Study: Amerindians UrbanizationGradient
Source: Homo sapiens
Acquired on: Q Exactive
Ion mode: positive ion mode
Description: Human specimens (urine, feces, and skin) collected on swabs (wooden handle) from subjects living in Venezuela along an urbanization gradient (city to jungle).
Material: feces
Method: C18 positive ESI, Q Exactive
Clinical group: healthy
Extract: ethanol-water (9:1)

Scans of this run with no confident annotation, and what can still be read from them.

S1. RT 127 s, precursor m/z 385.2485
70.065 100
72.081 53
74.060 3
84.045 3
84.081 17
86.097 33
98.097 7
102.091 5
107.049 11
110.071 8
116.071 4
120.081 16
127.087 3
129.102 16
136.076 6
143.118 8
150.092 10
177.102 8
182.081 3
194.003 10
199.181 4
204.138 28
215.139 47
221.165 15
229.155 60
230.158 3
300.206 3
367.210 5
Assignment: Ranked ion formulas (unconfirmed): C23H33N2O3+ (91% of fragment height). Top candidate: [M+H]+ of C23H32N2O3. If C23H33N2O3+: peaks explained: 229.155 C11H21N2O3+, 221.165 C13H21N2O+, 215.139 C10H19N2O3+, 204.138 C13H18NO+, 199.181 C11H23N2O+, 177.102 C10H13N2O+, 150.092 C9H12NO+, 143.118 C7H15N2O+, 136.076 C8H10NO+, 129.102 C6H13N2O+, 120.081 C8H10N+, 107.049 C7H7O+, 102.091 C5H12NO+, 98.097 C6H12N+, 86.097 C5H12N+, 84.081 C5H10N+, 72.081 C4H10N+, 70.065 C4H8N+.

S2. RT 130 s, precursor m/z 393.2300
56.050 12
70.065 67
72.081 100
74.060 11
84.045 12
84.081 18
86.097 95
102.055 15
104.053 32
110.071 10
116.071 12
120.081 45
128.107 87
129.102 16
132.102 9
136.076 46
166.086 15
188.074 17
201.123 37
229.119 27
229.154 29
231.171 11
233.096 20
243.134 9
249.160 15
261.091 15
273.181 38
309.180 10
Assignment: Small ions: 120.081 C8H10N+, 116.071 C5H10NO2+, 102.055 C4H8NO2+, 86.097 C5H12N+, 84.081 C5H10N+, 84.045 C4H6NO+, 74.060 C3H8NO+, 72.081 C4H10N+, 70.065 C4H8N+, 56.050 C3H6N+.

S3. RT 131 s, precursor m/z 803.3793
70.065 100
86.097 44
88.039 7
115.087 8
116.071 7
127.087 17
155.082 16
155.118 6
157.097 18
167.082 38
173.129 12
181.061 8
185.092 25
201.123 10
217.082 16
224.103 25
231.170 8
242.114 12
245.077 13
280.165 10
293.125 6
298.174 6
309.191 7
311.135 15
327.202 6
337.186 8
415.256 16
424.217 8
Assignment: Ion C33H55N8O15+, likely [M+H]+ of C33H54N8O15; structure open. Class: Polypeptides.
Peak formulas, by exact mass: 70.065 = C4H8N+; 86.097 = C5H12N+; 88.039 = C3H6NO2+; 115.087 = C5H11N2O+; 116.071 = C5H10NO2+; 127.087 = C6H11N2O+; 155.082 = C7H11N2O2+; 155.118 = C8H15N2O+; 157.097 = C7H13N2O2+; 167.082 = C8H11N2O2+; 173.129 = C8H17N2O2+; 181.061 = C8H9N2O3+; 185.092 = C8H13N2O3+; 201.123 = C9H17N2O3+; 224.103 = C10H14N3O3+; 231.170 = C11H23N2O3+; 280.165 = C14H22N3O3+

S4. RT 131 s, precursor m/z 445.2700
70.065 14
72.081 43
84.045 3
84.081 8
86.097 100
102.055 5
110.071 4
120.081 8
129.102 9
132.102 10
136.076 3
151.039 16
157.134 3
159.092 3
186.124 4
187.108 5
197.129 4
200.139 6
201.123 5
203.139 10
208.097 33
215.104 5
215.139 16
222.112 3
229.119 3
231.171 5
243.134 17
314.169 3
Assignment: Small ions: 120.081 C8H10N+, 102.055 C4H8NO2+, 86.097 C5H12N+, 84.081 C5H10N+, 72.081 C4H10N+, 70.065 C4H8N+. Ranked ion formulas (unconfirmed): C25H37N2O5+ (91% of fragment height).

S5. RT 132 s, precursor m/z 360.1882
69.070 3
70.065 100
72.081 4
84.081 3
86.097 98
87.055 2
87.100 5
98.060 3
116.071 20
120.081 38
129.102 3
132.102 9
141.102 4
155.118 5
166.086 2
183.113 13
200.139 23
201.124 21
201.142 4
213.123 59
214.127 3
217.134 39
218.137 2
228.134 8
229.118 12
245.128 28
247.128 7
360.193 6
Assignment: Small ions: 120.081 C8H10N+, 116.071 C5H10NO2+, 86.097 C5H12N+, 70.065 C4H8N+.

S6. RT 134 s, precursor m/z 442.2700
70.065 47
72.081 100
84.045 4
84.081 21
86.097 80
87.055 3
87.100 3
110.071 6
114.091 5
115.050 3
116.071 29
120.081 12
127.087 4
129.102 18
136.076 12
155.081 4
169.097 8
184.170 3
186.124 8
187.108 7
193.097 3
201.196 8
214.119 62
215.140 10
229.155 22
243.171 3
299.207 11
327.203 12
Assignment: Best ion formula, uncertain: C25H36N3O4+. This scan alone may not settle the call.
Peak formulas, by exact mass: 70.065 = C4H8N+; 72.081 = C4H10N+; 84.045 = C4H6NO+; 84.081 = C5H10N+; 86.097 = C5H12N+; 110.071 = C5H8N3+; 114.091 = C6H12NO+; 116.071 = C5H10NO2+; 120.081 = C8H10N+; 129.102 = C6H13N2O+; 136.076 = C8H10NO+; 169.097 = C8H13N2O2+; 186.124 = C8H16N3O2+; 187.108 = C8H15N2O3+; 201.196 = C11H25N2O+; 214.119 = C9H16N3O3+; 215.140 = C10H19N2O3+; 229.155 = C11H21N2O3+
Chance of each structure for C25H35N3O4 [M+H]+: NCCCCN(CCCNC(=O)CCc1ccc(O)cc1)C(=O)CCc1ccc(O)cc1 (in silico) 0.10; other 0.90

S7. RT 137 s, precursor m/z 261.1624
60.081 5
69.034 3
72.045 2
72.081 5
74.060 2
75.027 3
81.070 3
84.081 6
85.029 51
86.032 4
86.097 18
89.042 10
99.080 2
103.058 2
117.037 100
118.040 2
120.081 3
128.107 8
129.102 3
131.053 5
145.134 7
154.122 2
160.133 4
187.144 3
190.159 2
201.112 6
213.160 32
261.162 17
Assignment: Ion C12H25N2O2S+, likely [M+H]+ of C12H24N2O2S; structure open.
Peak formulas, by exact mass: 60.081 = C3H10N+; 72.081 = C4H10N+ (loss of C8H15NO2S); 84.081 = C5H10N+ (loss of C7H15NO2S); 85.029 = C4H5O2+ (loss of C8H20N2S); 86.097 = C5H12N+ (loss of C7H13NO2S); 89.042 = C4H9S+ (loss of C8H16N2O2); 117.037 = C5H9OS+ (loss of C7H16N2O); 128.107 = C7H14NO+ (loss of C5H11NOS); 131.053 = C6H11OS+ (loss of C6H14N2O); 145.134 = C7H17N2O+ (loss of C5H8OS); 160.133 = C8H18NO2+ (loss of C4H7NS); 213.160 = C11H21N2O2+ (loss of CH4S); 261.162 = C12H25N2O2S+ precursor
Chance of each structure for C12H24N2O2S [M+H]+: 4-methylsulfanyl-N-(3-morpholin-4-ylpropyl)butanamide, CSCCCC(=O)NCCCN1CCOCC1 0.15; other 0.85

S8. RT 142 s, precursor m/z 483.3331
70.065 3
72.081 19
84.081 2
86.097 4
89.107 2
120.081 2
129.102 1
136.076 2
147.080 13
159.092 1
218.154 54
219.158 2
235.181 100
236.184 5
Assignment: Small ions: 72.081 C4H10N+. Ranked ion formulas (unconfirmed): C28H43N4O3+ (100% of fragment height).

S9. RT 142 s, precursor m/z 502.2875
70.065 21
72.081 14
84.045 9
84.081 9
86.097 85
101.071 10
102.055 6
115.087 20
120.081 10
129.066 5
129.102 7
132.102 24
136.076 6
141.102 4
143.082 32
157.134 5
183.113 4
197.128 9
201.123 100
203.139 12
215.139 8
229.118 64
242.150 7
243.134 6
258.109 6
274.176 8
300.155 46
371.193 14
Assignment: Ion C22H40N5O8+, likely [M+H]+ of C22H39N5O8; structure open.
Peak formulas, by exact mass: 70.065 = C4H8N+; 72.081 = C4H10N+; 84.045 = C4H6NO+; 84.081 = C5H10N+; 86.097 = C5H12N+; 101.071 = C4H9N2O+; 102.055 = C4H8NO2+; 115.087 = C5H11N2O+; 120.081 = C8H10N+; 129.066 = C5H9N2O2+; 129.102 = C6H13N2O+; 132.102 = C6H14NO2+; 136.076 = C8H10NO+; 141.102 = C7H13N2O+; 143.082 = C6H11N2O2+; 157.134 = C8H17N2O+; 183.113 = C9H15N2O2+; 197.128 = C10H17N2O2+; 201.123 = C9H17N2O3+; 203.139 = C9H19N2O3+; 215.139 = C10H19N2O3+; 229.118 = C10H17N2O4+; 242.150 = C11H20N3O3+; 243.134 = C11H19N2O4+; 258.109 = C10H16N3O5+; 274.176 = C12H24N3O4+; 300.155 = C13H22N3O5+; 371.193 = C16H27N4O6+ (loss of C6H13NO2)

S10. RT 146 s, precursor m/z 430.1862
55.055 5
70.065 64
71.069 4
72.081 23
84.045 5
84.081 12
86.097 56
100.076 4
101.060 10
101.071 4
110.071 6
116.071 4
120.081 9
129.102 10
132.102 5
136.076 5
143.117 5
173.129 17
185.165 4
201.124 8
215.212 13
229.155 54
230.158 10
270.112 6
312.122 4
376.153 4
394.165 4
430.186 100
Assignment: Small ions: 120.081 C8H10N+, 116.071 C5H10NO2+, 101.071 C4H9N2O+, 86.097 C5H12N+, 84.081 C5H10N+, 84.045 C4H6NO+, 72.081 C4H10N+, 70.065 C4H8N+, 55.055 C4H7+.

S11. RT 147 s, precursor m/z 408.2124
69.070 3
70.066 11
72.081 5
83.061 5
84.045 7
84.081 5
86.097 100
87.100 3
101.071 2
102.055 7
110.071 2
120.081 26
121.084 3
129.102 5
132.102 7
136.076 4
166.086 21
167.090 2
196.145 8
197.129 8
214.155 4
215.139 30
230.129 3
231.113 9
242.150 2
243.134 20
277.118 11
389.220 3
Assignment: Tentatively Ile-Glu-Phe, CCC(C)C(N)C(=O)NC(CCC(=O)O)C(=O)NC(Cc1ccccc1)C(=O)O or a related isomer (C20H29N3O6, [M+H]+).
Peak formulas, by exact mass: 70.066 = C4H8N+; 72.081 = C4H10N+; 83.061 = C4H7N2+; 84.045 = C4H6NO+; 84.081 = C5H10N+; 86.097 = C5H12N+; 102.055 = C4H8NO2+; 120.081 = C8H10N+; 129.102 = C6H13N2O+; 132.102 = C6H14NO2+; 136.076 = C8H10NO+; 166.086 = C9H12NO2+; 196.145 = C10H18N3O+; 197.129 = C10H17N2O2+; 215.139 = C10H19N2O3+ (loss of C10H11NO3); 231.113 = C13H15N2O2+ (loss of C7H15NO4); 243.134 = C11H19N2O4+ (loss of C9H11NO2); 277.118 = C14H17N2O4+ (loss of C6H13NO2)
Chance of each structure for C20H29N3O6 [M+H]+: Ile-Glu-Phe, CCC(C)C(N)C(=O)NC(CCC(=O)O)C(=O)NC(Cc1ccccc1)C(=O)O 0.34; Leu-Glu-Phe, CC(C)CC(N)C(=O)NC(CCC(=O)O)C(=O)NC(Cc1ccccc1)C(=O)O 0.09; Glu-Ile-Phe, CCC(C)C(NC(=O)C(N)CCC(=O)O)C(=O)NC(Cc1ccccc1)C(=O)O 0.04; other 0.53

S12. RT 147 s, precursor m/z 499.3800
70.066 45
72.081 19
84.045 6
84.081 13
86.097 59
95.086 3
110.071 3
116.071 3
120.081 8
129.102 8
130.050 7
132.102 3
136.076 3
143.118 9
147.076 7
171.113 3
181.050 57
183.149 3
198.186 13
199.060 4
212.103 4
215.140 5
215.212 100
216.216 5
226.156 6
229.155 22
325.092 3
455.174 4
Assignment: Small ions: 147.076 C5H11N2O3+, 130.050 C5H8NO3+, 120.081 C8H10N+, 86.097 C5H12N+, 84.081 C5H10N+, 84.045 C4H6NO+, 72.081 C4H10N+, 70.066 C4H8N+.

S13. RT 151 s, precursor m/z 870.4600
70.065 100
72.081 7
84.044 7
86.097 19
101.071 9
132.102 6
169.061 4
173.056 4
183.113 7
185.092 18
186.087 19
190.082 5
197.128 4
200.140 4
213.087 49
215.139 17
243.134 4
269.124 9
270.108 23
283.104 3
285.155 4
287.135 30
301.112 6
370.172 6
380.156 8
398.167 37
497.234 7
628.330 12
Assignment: Ion C38H64N9O14+, likely [M+H]+ of C38H63N9O14; structure open. Class: Polypeptides.
Peak formulas, by exact mass: 70.065 = C4H8N+; 72.081 = C4H10N+; 84.044 = C4H6NO+; 86.097 = C5H12N+; 101.071 = C4H9N2O+; 132.102 = C6H14NO2+; 169.061 = C7H9N2O3+; 183.113 = C9H15N2O2+; 185.092 = C8H13N2O3+; 186.087 = C7H12N3O3+; 190.082 = C6H12N3O4+; 197.128 = C10H17N2O2+; 200.140 = C9H18N3O2+; 213.087 = C9H13N2O4+; 215.139 = C10H19N2O3+; 243.134 = C11H19N2O4+; 270.108 = C11H16N3O5+; 301.112 = C10H21O10+

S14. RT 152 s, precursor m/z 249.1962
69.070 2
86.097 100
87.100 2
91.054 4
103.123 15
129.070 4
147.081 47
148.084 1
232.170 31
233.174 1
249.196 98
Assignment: [M+H]+ of C15H24N2O, probably N-(5-aminopentyl)-4-phenylbutanamide, NCCCCCNC(=O)CCCc1ccccc1. Class: Benzene and substituted derivatives.
Peak formulas, by exact mass: 86.097 = C5H12N+ (piece *CCCCCN); 91.054 = C7H7+ benzyl/tropylium; 103.123 = C5H15N2+ (piece *NCCCCCN); 147.081 = C10H11O+ (piece *C(=O)CCCc1ccccc1); 232.170 = C15H22NO+ (loss of NH3); 249.196 = C15H25N2O+ precursor
Chance of each structure for C15H24N2O [M+H]+: N-(5-aminopentyl)-4-phenylbutanamide, NCCCCCNC(=O)CCCc1ccccc1 0.82; other 0.18

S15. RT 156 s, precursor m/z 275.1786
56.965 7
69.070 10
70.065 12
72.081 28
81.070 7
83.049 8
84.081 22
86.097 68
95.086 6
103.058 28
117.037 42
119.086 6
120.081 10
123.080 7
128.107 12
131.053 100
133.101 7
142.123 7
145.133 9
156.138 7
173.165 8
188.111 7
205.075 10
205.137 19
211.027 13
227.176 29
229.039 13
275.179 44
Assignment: Neutral losses: CH4S to 227.176. Small ions: 173.165 C9H21N2O+, 142.123 C8H16NO+, 133.101 C10H13+, 119.086 C9H11+, 95.086 C7H11+, 86.097 C5H12N+, 84.081 C5H10N+, 81.070 C6H9+, 72.081 C4H10N+, 70.065 C4H8N+, 69.070 C5H9+. Ranked ion formulas (unconfirmed): C13H27N2O2S+ (88% of fragment height).
